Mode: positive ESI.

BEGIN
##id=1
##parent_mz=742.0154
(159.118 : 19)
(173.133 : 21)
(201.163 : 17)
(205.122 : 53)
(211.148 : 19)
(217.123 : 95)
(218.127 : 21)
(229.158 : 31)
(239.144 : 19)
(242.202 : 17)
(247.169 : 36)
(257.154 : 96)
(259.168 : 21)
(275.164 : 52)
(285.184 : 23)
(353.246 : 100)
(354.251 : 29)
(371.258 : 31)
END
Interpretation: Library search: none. No confident formula. Fragments with one fitting formula: 173.133 C13H17+, 159.118 C12H15+. Observed at 15.6 min.

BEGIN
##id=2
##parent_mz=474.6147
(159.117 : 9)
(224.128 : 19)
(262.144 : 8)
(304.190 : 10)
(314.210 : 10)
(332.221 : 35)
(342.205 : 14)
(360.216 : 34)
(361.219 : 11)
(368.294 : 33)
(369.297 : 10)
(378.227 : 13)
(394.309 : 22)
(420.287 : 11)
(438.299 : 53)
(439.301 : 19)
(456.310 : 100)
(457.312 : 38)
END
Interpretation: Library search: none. No confident formula. Fragments with one fitting formula: 159.117 C12H15+. Observed at 10.7 min.

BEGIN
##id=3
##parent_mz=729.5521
(285.257 : 19) [C21H33+]
(302.285 : 18) [C21H36N+]
(304.300 : 50) [C21H38N+]
(305.301 : 13)
(362.341 : 19) [C24H44NO+]
(364.319 : 21) [C23H42NO2+]
(568.540 : 15)
(570.523 : 59) [C38H68NO2+ (loss of C2H10NO5P)]
(570.558 : 30)
(571.527 : 17)
(571.564 : 14)
(586.518 : 13) [C38H68NO3+ (loss of C2H10NO4P)]
(586.554 : 21) [C39H72NO2+ (loss of CH6NO5P)]
(587.557 : 14)
(588.533 : 100) [C38H70NO3+ (loss of C2H8NO4P)]
(588.568 : 49) [C39H74NO2+ (loss of CH4NO5P)]
(589.536 : 50)
(589.566 : 28)
END
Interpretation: Tentatively the lipid PE-Cer 38:3;O3 (C40H77N2O7P, [M+H]+). (p = 0.82). Observed at 18.0 min.

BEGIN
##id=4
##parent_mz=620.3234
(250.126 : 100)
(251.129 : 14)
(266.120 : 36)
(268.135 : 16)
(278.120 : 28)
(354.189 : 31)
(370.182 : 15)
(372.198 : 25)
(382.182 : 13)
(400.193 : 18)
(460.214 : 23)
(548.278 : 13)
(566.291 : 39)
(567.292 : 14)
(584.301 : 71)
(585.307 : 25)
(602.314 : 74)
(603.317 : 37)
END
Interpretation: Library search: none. No confident formula. Neutral losses: H2O to 602.314, 2 H2O to 584.301, 3 H2O to 566.291. Observed at 11.2 min.

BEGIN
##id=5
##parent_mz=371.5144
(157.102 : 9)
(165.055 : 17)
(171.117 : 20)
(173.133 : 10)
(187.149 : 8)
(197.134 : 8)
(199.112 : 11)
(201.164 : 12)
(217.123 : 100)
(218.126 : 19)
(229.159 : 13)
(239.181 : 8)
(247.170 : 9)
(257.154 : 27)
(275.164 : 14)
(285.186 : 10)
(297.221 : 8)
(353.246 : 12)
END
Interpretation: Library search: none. No confident formula. Fragments with one fitting formula: 171.117 C13H15+, 157.102 C12H13+. Observed at 15.6 min.

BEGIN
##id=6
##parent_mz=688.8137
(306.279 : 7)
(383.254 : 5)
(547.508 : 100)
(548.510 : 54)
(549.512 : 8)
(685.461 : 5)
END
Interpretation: Reads as inorganic or metal-containing ion. (p = 0.80). Observed at 16.5 min.

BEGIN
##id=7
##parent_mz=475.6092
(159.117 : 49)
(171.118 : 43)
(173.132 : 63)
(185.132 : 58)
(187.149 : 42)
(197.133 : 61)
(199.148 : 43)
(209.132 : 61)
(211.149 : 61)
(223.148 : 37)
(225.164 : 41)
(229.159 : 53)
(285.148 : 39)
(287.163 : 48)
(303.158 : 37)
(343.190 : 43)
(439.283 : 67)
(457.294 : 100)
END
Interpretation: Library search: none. No confident formula. Fragments with one fitting formula: 173.132 C13H17+, 171.118 C13H15+, 159.117 C12H15+. Observed at 13.2 min.

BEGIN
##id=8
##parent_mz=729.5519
(207.210 : 8) [C15H27+]
(285.258 : 21) [C21H33+]
(286.261 : 9)
(302.285 : 9) [C21H36N+]
(304.300 : 24) [C21H38N+]
(364.320 : 17) [C23H42NO2+]
(570.522 : 54) [C38H68NO2+ (loss of C2H10NO5P)]
(570.557 : 17)
(571.524 : 22)
(571.565 : 9)
(572.537 : 11)
(573.541 : 10)
(586.517 : 14) [C38H68NO3+ (loss of C2H10NO4P)]
(588.533 : 100) [C38H70NO3+ (loss of C2H8NO4P)]
(588.567 : 33)
(589.535 : 32)
(590.542 : 14)
(591.551 : 8)
END
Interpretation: Tentatively the lipid PE-Cer 38:3;O3 (C40H77N2O7P, [M+H]+). (p = 0.83). Observed at 17.5 min.

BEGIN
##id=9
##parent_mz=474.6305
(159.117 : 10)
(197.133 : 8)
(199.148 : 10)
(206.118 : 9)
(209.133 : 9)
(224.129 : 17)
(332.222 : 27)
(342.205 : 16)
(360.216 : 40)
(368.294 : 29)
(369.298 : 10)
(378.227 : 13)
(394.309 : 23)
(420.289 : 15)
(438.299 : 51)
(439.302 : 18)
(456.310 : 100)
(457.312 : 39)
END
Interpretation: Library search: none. No confident formula. Fragments with one fitting formula: 159.117 C12H15+. Observed at 10.8 min.

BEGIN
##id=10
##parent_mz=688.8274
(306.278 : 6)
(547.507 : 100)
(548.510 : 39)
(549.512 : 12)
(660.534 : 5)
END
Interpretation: Reads as inorganic or metal-containing ion. (p = 0.80). Observed at 16.5 min.

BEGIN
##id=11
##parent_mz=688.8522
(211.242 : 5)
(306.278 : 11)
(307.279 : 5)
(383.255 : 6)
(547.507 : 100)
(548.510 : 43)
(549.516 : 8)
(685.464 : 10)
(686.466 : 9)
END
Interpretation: Reads as inorganic or metal-containing ion. (p = 0.80). Observed at 16.8 min.

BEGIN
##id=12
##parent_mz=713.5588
(207.212 : 8) [C15H27+]
(285.259 : 18) [C21H33+]
(302.284 : 12) [C21H36N+]
(303.288 : 7) [C18H39O3+]
(304.300 : 14) [C21H38N+]
(348.326 : 25) [C23H42NO+]
(554.530 : 42) [C38H68NO+ (loss of C2H10NO5P)]
(555.530 : 23)
(556.541 : 22)
(557.492 : 22)
(558.495 : 11)
(558.517 : 7)
(560.536 : 7) [C37H70NO2+ (loss of C3H8NO4P)]
(572.537 : 100)
(573.540 : 40)
(574.553 : 40) [C38H72NO2+ (loss of C2H6NO4P)]
(575.554 : 13)
(576.535 : 16) [C37H70NO3+ (loss of C3H8NO3P)]
END
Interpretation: Ion formula C40H78N2O6P+; adduct and structure open. Class: Organic phosphoric acids and derivatives. (p = 0.95). Observed at 18.0 min.

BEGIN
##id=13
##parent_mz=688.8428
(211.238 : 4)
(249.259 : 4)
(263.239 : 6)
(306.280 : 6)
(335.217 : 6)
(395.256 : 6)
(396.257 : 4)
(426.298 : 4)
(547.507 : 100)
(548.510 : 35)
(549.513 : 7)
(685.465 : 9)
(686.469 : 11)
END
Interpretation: Reads as inorganic or metal-containing ion. (p = 0.80). Observed at 17.1 min.

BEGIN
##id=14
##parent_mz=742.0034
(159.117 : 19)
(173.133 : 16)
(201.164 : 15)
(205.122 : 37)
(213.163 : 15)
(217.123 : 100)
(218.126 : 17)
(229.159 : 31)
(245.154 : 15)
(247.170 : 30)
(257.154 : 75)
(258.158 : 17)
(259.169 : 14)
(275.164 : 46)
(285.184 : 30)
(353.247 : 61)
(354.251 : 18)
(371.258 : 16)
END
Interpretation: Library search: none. No confident formula. Fragments with one fitting formula: 173.133 C13H17+, 159.117 C12H15+. Observed at 15.6 min.

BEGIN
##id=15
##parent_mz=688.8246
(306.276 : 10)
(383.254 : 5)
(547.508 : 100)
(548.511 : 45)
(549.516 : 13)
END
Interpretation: Reads as inorganic or metal-containing ion. (p = 0.80). Observed at 15.4 min.

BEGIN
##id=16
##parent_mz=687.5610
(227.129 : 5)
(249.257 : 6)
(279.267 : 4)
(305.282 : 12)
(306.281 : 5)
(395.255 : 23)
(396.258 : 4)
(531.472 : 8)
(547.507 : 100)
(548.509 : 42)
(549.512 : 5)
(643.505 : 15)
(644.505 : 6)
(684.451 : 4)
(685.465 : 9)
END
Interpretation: Reads as inorganic or metal-containing ion. (p = 0.80). Observed at 17.4 min.

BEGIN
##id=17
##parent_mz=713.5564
(285.258 : 11) [C21H33+]
(302.282 : 18)
(303.285 : 10)
(304.299 : 19) [C21H38N+]
(348.324 : 23) [C23H42NO+]
(349.329 : 10)
(554.526 : 42)
(555.532 : 12)
(556.510 : 9) [C37H66NO2+ (loss of C3H12NO4P)]
(556.542 : 17)
(557.549 : 8)
(572.538 : 100) [C38H70NO2+ (loss of C2H8NO4P)]
(573.541 : 38)
(574.520 : 23) [C37H68NO3+ (loss of C3H10NO3P)]
(574.551 : 28)
(575.523 : 10)
(575.558 : 11)
(576.535 : 13) [C37H70NO3+ (loss of C3H8NO3P)]
END
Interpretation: C40H78N2O6P+; most likely C40H77N2O6P as [M+H]+. No structure assigned. Class: Organic phosphoric acids and derivatives. (p = 0.88). Observed at 16.7 min.

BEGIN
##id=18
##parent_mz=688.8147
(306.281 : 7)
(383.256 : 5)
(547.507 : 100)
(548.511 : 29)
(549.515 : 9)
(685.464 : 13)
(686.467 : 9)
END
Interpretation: Reads as inorganic or metal-containing ion. (p = 0.80). Observed at 17.0 min.

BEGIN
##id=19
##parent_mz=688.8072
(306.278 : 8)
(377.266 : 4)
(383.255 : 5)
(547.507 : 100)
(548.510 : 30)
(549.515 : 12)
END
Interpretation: Reads as inorganic or metal-containing ion. (p = 0.80). Observed at 15.0 min.

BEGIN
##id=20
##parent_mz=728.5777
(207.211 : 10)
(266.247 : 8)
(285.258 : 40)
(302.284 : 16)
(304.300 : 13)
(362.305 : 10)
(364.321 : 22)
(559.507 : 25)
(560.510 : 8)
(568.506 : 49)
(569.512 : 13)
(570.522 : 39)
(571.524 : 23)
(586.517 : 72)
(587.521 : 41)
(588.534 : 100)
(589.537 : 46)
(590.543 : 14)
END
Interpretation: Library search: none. Candidate ion formulas, none certain: C45H78NO6+, score 0.43. Observed at 15.5 min.

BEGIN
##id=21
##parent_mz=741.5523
(207.213 : 10)
(257.224 : 7) [C14H29N2O2+]
(280.266 : 10)
(285.258 : 19) [C21H33+]
(302.282 : 17)
(306.279 : 11) [C20H36NO+]
(376.319 : 24) [C24H42NO2+]
(509.491 : 16) [C33H65O3+]
(510.498 : 8)
(564.513 : 14)
(565.516 : 7)
(582.523 : 33) [C39H68NO2+ (loss of C2H10NO5P)]
(583.526 : 24)
(584.540 : 8) [C39H70NO2+ (loss of C2H8NO5P)]
(600.534 : 100) [C39H70NO3+ (loss of C2H8NO4P)]
(601.537 : 53)
(602.549 : 21) [C39H72NO3+ (loss of C2H6NO4P)]
(604.525 : 11)
END
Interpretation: Best ion formula, uncertain: C41H78N2O7P+. (p = 0.61). Observed at 17.9 min.

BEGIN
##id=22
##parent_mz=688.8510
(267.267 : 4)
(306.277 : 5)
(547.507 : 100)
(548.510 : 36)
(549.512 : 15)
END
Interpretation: Reads as inorganic or metal-containing ion. (p = 0.80). Observed at 15.4 min.

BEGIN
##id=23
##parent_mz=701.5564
(304.300 : 46) [C21H38N+]
(305.303 : 14)
(334.309 : 24) [C22H40NO+]
(335.311 : 13)
(337.277 : 7)
(395.252 : 7)
(542.527 : 68) [C37H68NO+ (loss of C2H10NO5P)]
(543.531 : 32)
(544.530 : 7)
(545.492 : 7)
(557.491 : 7)
(559.505 : 40)
(560.539 : 100) [C37H70NO2+ (loss of C2H8NO4P)]
(561.539 : 40)
(562.551 : 14)
(640.504 : 11) [C37H71NO5P+ (loss of C2H7NO)]
(683.545 : 12) [C39H76N2O5P+ (loss of H2O)]
(684.553 : 8)
END
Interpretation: Tentatively the lipid PE-Cer 37:2;O2 (C39H77N2O6P, [M+H]+). (p = 0.54). Observed at 18.3 min.

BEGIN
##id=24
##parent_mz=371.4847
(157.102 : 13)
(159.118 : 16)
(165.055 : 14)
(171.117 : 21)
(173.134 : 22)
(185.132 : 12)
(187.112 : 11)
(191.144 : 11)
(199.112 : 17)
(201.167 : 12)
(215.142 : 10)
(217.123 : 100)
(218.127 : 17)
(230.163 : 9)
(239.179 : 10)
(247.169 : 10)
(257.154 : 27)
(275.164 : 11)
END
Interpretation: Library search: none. No confident formula. Fragments with one fitting formula: 171.117 C13H15+, 157.102 C12H13+. Observed at 15.5 min.

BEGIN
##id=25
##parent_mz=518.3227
(184.074 : 100) [C5H15NO4P+]
(250.127 : 5)
(258.110 : 7) [C8H21NO6P+]
(259.115 : 4)
(335.258 : 6) [C21H35O3+ (loss of C5H14NO4P)]
(482.234 : 10)
(483.233 : 5)
(500.310 : 11) [C26H47NO6P+ (loss of H2O)]
(501.314 : 5)
(518.321 : 62) [precursor]
END
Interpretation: Tentatively the lipid LPC 18:3 (C26H48NO7P, [M+H]+). (p = 0.54). Observed at 11.6 min.

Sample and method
Species: Sorangium cellulosum
Acquired on: maXis 4G
Extract: culture extract
Method: auto-MS2
Strain: So ceGT47
Medium: A medium
Study: Sorangium cellulosum So ce38 and So ceGT47, various media, auto-MS2 and SPL-MS2
Accession: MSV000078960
